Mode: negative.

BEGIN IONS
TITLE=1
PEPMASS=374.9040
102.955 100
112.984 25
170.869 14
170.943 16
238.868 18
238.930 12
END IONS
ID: Reads as salt cluster ion (C5H5O10ClNa5-). Confidence 0.97. RT = 12.2 min CE 25.

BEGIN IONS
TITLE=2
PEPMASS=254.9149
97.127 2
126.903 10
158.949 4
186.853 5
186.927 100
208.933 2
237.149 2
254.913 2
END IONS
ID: Reads as inorganic or metal-containing ion. Confidence 0.80. The spectrum may be mixed. RT = 12.2 min CE 25.

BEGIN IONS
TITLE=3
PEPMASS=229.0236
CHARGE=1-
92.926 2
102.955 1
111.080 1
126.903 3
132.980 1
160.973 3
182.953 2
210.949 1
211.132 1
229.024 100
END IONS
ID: Reads as inorganic or metal-containing ion. Confidence 0.80. RT = 12.3 min CE 25.

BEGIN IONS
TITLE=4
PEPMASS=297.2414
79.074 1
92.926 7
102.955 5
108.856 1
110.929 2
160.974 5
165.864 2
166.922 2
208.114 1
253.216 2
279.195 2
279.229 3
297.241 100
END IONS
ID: Tentative composition C18H33O3-. RT = 12.3 min CE 25.

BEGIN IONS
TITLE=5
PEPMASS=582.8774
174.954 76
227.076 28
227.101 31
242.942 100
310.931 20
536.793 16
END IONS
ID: Reads as inorganic or metal-containing ion. This scan alone may not settle the call. Confidence 0.78. RT = 12.3 min CE 25.

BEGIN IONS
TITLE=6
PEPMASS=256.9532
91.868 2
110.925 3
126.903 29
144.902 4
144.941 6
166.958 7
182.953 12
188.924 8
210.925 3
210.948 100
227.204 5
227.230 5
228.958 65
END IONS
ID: Reads as inorganic or metal-containing ion. Confidence 0.80. The spectrum may be mixed. RT = 12.3 min CE 25.

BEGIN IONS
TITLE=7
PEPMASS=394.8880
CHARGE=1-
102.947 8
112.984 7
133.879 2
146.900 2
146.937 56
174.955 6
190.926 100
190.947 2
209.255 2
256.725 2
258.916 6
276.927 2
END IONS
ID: Reads as inorganic or metal-containing ion. Confidence 0.80. RT = 12.3 min CE 25.

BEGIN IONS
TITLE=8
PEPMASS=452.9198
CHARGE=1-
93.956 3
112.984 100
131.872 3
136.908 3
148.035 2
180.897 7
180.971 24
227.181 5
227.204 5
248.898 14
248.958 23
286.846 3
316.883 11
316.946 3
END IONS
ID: Reads as inorganic or metal-containing ion. Confidence 0.80. RT = 12.3 min CE 25.

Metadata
Species: Mus musculus
Acquired on: Thermo Q Exactive Plus Orbitrap
Study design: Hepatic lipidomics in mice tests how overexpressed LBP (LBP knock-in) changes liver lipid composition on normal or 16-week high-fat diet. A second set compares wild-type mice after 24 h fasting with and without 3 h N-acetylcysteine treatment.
Sample metadata: material: liver; treatment: high-fat diet; time: 16 weeks; method: negative mode, reversed phase C18; genotype: wild type
Data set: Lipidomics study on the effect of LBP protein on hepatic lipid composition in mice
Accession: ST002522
